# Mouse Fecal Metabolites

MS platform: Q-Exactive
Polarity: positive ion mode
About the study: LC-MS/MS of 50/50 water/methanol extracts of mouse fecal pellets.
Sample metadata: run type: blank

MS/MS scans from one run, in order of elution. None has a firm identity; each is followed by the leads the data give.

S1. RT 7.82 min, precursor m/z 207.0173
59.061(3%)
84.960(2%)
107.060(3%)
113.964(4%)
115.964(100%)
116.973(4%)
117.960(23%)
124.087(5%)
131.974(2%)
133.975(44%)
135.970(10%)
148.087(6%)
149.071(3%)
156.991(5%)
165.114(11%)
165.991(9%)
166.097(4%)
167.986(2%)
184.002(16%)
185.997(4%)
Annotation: Likely inorganic or metal-containing ion. (p = 0.80)

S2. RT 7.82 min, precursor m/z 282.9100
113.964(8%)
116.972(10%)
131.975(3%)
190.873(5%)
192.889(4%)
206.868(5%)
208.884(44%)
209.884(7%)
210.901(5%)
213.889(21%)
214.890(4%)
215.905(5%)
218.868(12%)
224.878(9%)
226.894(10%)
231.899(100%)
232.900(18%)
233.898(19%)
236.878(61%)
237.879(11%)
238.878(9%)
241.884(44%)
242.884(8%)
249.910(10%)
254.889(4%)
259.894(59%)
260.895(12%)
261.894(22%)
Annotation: Likely inorganic or metal-containing ion. (p = 0.80)

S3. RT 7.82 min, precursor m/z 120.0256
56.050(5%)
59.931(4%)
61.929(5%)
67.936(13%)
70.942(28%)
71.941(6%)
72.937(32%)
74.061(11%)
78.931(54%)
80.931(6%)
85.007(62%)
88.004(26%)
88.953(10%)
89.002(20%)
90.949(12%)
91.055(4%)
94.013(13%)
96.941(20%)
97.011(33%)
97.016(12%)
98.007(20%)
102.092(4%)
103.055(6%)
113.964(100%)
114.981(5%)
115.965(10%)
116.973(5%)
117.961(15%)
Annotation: Likely inorganic or metal-containing ion. This scan alone may not settle the call. (p = 0.78)
